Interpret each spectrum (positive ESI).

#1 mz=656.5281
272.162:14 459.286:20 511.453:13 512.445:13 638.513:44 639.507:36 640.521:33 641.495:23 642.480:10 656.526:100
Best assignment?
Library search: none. No formula scored well. Losses from the precursor: H2O to 638.513. Elutes at 28.4 min.

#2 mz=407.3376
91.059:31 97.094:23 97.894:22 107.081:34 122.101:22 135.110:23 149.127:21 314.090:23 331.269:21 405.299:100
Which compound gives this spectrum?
Ion formula probably C22H47O6+. This ion alone may not settle the call. Much of the strong signal is not assigned to this ion. Elutes at 27.4 min.

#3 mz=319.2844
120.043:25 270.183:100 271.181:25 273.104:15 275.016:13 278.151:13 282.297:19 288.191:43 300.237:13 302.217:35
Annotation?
Ion formula probably C18H39O4+. A better scan would help confirm this. Much of the strong signal is not assigned to this ion. Elutes at 27.5 min.

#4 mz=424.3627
129.070:2 133.084:11 135.092:2 301.271:4 319.282:2 363.313:6 365.189:4 407.337:100[C22H47O6+ loss of NH3] 408.335:15[C21H46NO6+ loss of CH4] 409.337:2
Which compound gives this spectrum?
[M+NH4]+ of C22H46O6; a weak lead is Laureth-5, CCCCCCCCCCCCOCCOCCOCCOCCOCCO or something close to it. Class: Organooxygen compounds. Confidence 0.65. Elutes at 27.4 min.
Candidates for C22H46O6 [M+NH4]+, with the chance of each: Laureth-5, CCCCCCCCCCCCOCCOCCOCCOCCOCCO: 65% | CC(C)CCCCCCCCCOCCOCCOCCOCCOCCO: 4% | CCCCCC(C)CCCCCOCCOCCOCCOCCOCCO: 3% | CCCCCCC(C)CCCCOCCOCCOCCOCCOCCO: 3% | not listed: 25%

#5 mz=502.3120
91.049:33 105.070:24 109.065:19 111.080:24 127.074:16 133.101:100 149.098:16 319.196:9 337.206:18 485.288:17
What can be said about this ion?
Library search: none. Tentative formulas, best first: C24H44N3O8+ 0.62. Under C24H44N3O8+: fragment formulas: 485.288 C24H41N2O8+, 133.101 C10H13+, 127.074 C7H11O2+, 111.080 C7H11O+, 109.065 C7H9O+, 105.070 C8H9+, 91.049 C2H7N2O2+. Elutes at 27.4 min.

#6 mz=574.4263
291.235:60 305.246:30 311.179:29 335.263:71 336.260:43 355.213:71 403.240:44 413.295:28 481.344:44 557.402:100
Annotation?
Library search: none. No formula scored well. Elutes at 27.8 min.

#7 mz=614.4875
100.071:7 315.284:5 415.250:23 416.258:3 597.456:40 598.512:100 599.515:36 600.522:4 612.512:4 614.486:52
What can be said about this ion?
Ion formula C31H68NO10+; adduct and structure open. A better scan would help confirm this. Much of the strong signal is not assigned to this ion. Elutes at 27.5 min.

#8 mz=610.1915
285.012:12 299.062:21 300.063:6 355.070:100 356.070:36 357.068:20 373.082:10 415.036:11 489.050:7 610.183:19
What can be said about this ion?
Reads as siloxane background ion. Confidence 0.95. Elutes at 28.6 min.

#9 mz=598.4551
95.079:4 255.230:100[C16H31O2+] 256.238:29 387.300:7 415.253:6[C18H39O10+] 431.337:4 581.427:37[C30H61O10+ loss of NH3] 582.431:23 583.429:8 598.458:29
What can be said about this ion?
[M+NH4]+ of C30H60O10; a weak lead is CCCCCCCCCCCCCC(=O)OCCOCCOCCOCCOCCOCCOCCOCCO or something close to it. Confidence 0.51. Elutes at 28.4 min.
Candidates for C30H60O10 [M+NH4]+, with the chance of each: CCCCCCCCCCCCCC(=O)OCCOCCOCCOCCOCCOCCOCCOCCO: 42% | not listed: 58%

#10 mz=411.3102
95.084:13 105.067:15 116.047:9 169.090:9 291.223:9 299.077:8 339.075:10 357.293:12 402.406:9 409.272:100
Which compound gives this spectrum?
Ion formula probably C24H43O5+. This ion alone may not settle the call. Much of the strong signal is not assigned to this ion. Elutes at 27.2 min.

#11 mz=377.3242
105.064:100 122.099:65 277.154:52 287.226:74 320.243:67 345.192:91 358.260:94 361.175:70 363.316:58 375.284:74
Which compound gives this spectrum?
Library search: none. No formula scored well. Fragments with one fitting formula: 105.064 C3H9N2O2+. Elutes at 28.6 min.

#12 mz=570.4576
291.230:20[C19H31O2+] 335.253:16 355.213:28 371.226:100[C16H35O9+] 372.242:12 481.350:18 553.428:47[C29H61O9+ loss of NH3] 554.428:14 557.405:16 570.454:33[C29H64NO9+ precursor]
What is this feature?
Likely formula C29H60O9 ([M+NH4]+, ion C29H64NO9+). A better scan would help confirm this. Confidence 0.73. Elutes at 28.2 min.
Candidates for C29H60O9 [M+NH4]+, with the chance of each: CCCCCCCCCCCCCOCCOCCOCCOCCOCCOCCOCCOCCO: 17% | not listed: 83%

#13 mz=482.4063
133.090:10 283.175:100[C12H27O7+] 284.175:10 289.209:41 290.212:9 315.285:7 423.322:6 465.380:76[C25H53O7+ loss of NH3] 466.431:17 482.407:11[C25H56NO7+ precursor]
What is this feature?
Likely formula C25H52O7 ([M+NH4]+, ion C25H56NO7+). A better scan would help confirm this. Confidence 0.81. Elutes at 27.8 min.
Candidates for C25H52O7 [M+NH4]+, with the chance of each: CCCCCCCCCCCCCOCCOCCOCCOCCOCCOCCO: 27% | CC(C)CCCCCCCCCCOCCOCCOCCOCCOCCOCCO: 12% | not listed: 61%

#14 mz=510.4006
95.079:4 101.056:2 109.101:4[C8H13+] 133.091:4 255.232:100[C16H31O2+] 256.233:23 387.314:2 445.325:3 493.365:8[C26H53O8+ loss of NH3] 508.544:17
Which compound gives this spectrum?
[M+NH4]+ of C26H52O8; a weak lead is CCCCCCCCCCCCCC(=O)OCCOCCOCCOCCOCCOCCO or something close to it. Confidence 0.55. Elutes at 28.6 min.
Candidates for C26H52O8 [M+NH4]+, with the chance of each: CCCCCCCCCCCCCC(=O)OCCOCCOCCOCCOCCOCCO: 55% | not listed: 45%

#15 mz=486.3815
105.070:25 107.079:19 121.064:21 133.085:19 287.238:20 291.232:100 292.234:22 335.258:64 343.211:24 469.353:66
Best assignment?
Ion formula probably C27H52NO6+. Much of the strong signal is not assigned to this ion. Elutes at 28.4 min.

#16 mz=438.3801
105.064:17 133.081:10 239.145:14 324.076:10 343.286:8[C20H39O4+ loss of C3H13NO2] 357.144:13 377.325:10[C21H45O5+ loss of C2H7NO] 399.186:13 421.353:100[C23H49O6+ loss of NH3] 422.355:20
Best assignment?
Ion formula probably C23H52NO6+. The call may need more than this one scan. Confidence 0.55. Elutes at 28.5 min.
Candidates for C23H48O6 [M+NH4]+, with the chance of each: 2-[2-[2-[2-(2-tridecoxyethoxy)ethoxy]ethoxy]ethoxy]ethanol, CCCCCCCCCCCCCOCCOCCOCCOCCOCCO: 12% | not listed: 88%

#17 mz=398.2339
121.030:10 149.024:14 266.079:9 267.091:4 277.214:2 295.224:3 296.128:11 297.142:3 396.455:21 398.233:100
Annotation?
Ion formula probably C24H32NO4+. Elutes at 28.2 min.

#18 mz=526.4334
133.083:10 283.175:11[C12H27O7+] 315.286:5 327.202:99[C14H31O8+] 328.205:15 465.371:5[C25H53O7+ loss of C2H7NO] 509.406:100[C27H57O8+ loss of NH3] 510.410:30 511.405:7 524.358:6
Identity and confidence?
Likely formula C27H56O8 ([M+NH4]+, ion C27H60NO8+). Confidence 0.83. Elutes at 27.7 min.
Candidates for C27H56O8 [M+NH4]+, with the chance of each: CCCCCCCCCCCCCOCCOCCOCCOCCOCCOCCOCCO: 15% | CC(C)CCCCCCCCCCOCCOCCOCCOCCOCCOCCOCCO: 8% | not listed: 77%

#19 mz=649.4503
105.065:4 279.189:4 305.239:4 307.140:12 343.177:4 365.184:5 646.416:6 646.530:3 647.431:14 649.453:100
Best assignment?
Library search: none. No formula scored well. Elutes at 28.0 min.

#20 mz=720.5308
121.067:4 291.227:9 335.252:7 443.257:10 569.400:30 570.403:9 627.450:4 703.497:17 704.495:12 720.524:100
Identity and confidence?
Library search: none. No formula scored well. Losses from the precursor: NH3 to 703.497. Elutes at 28.6 min.

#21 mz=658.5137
271.261:4[C17H35O2+] 309.189:5[C14H29O7+] 315.290:6[C19H39O3+] 316.277:3 459.282:20[C20H43O11+] 597.445:4 641.480:53[C33H69O11+ loss of NH3] 642.485:25 643.496:6 658.507:100[C33H72NO11+ precursor]
What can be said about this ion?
Ion formula probably C33H72NO11+. Class: Organooxygen compounds. A better scan would help confirm this. Confidence 0.74. Elutes at 27.3 min.
Candidates for C33H68O11 [M+NH4]+, with the chance of each: C13-Alcohol-10-ethoxylate, CCCCCCCCCCCCCOCCOCCOCCOCCOCCOCCOCCOCCOCCOCCO: 25% | CC(C)CCCCCCCCCCOCCOCCOCCOCCOCCOCCOCCOCCOCCOCCO: 3% | not listed: 72%

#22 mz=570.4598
133.082:6 297.237:12 315.287:7 327.206:11 371.224:67[C16H35O9+] 372.232:10 553.428:100[C29H61O9+ loss of NH3] 554.436:34 555.442:5 570.458:51[C29H64NO9+ precursor]
What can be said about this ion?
Likely formula C29H60O9 ([M+NH4]+, ion C29H64NO9+). Confidence 0.80. Elutes at 27.6 min.
Candidates for C29H60O9 [M+NH4]+, with the chance of each: CCCCCCCCCCCCCOCCOCCOCCOCCOCCOCCOCCOCCO: 24% | not listed: 76%

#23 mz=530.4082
105.068:10[C8H9+] 121.064:11[C8H9O+] 271.152:9[C14H23O5+] 291.232:100[C19H31O2+] 292.236:19 293.174:14 311.184:50 331.263:21 437.326:13[C26H45O5+ loss of C3H11NO2] 513.377:35[C29H53O7+ loss of NH3]
What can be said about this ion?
Ion formula probably C29H56NO7+. Confidence 0.78. Elutes at 28.2 min.

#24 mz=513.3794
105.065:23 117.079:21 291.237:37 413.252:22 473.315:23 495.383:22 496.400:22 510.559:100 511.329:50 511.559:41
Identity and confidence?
Ion formula probably C29H53O7+. This ion alone may not settle the call. Much of the strong signal is not assigned to this ion. Elutes at 28.2 min.

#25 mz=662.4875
121.065:5[C8H9O+] 291.233:14[C19H31O2+] 335.258:13[C21H35O3+] 357.235:10 443.262:13 569.404:27[C32H57O8+ loss of C3H11NO2] 570.403:10 645.453:35[C35H65O10+ loss of NH3] 646.460:16 662.482:100[C35H68NO10+ precursor]
What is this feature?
Likely formula C35H64O10 ([M+NH4]+, ion C35H68NO10+). Confidence 0.75. Elutes at 27.6 min.

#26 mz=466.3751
91.048:1 93.062:2 95.081:4 100.081:1 109.098:2 255.064:1 255.232:100[C16H31O2+] 256.236:17 257.241:2 449.348:1
Identity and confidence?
[M+NH4]+ of C24H48O7; a weak lead is CCCCCCCCCCCCCC(=O)OCCOCCOCCOCCOCCO or something close to it. Class: Fatty Acyls. Confidence 0.66. Elutes at 28.7 min.
Candidates for C24H48O7 [M+NH4]+, with the chance of each: CCCCCCCCCCCCCC(=O)OCCOCCOCCOCCOCCO: 66% | not listed: 34%

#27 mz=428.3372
91.056:17[C7H7+] 103.052:20[C8H7+] 105.070:17[C8H9+] 121.062:45 271.155:63[C14H23O5+] 285.170:100[C15H25O5+] 286.172:15 291.236:67 335.253:28[C21H35O3+ loss of C3H11NO2] 411.307:44[C24H43O5+ loss of NH3]
Annotation?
Ion formula probably C24H46NO5+. Confidence 0.82. Elutes at 27.2 min.

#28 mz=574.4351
269.174:36[C15H25O4+] 291.231:94[C19H31O2+] 292.232:25 317.243:29 335.257:91 355.212:100 481.352:49[C28H49O6+ loss of C3H11NO2] 557.407:100[C31H57O8+ loss of NH3] 558.407:33 574.432:61[C31H60NO8+ precursor]
Annotation?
Ion formula probably C31H60NO8+. Confidence 0.56. Elutes at 28.0 min.

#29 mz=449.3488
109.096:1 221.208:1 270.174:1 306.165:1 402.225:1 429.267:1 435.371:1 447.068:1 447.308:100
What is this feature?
Ion formula C24H49O7+; adduct and structure open. This ion alone may not settle the call. Much of the strong signal is not assigned to this ion. Elutes at 28.7 min.

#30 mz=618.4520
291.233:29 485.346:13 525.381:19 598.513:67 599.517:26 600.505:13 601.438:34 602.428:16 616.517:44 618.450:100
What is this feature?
Ion formula probably C33H64NO9+. A better scan would help confirm this. Elutes at 27.7 min.

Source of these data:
Species: Streptomyces
Mass spectrometer: micrOTOF-Q II
Preparation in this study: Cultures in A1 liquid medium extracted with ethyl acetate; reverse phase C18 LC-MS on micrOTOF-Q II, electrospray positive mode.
This injection: method: C18 reverse phase, ESI positive, micrOTOF-Q II; material: bacterial culture extract; insecticidal activity class: C; extract: ethyl acetate; setting: deep sea; medium: A1 liquid medium
Project: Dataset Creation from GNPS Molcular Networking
Tags: Marine, Bacteria
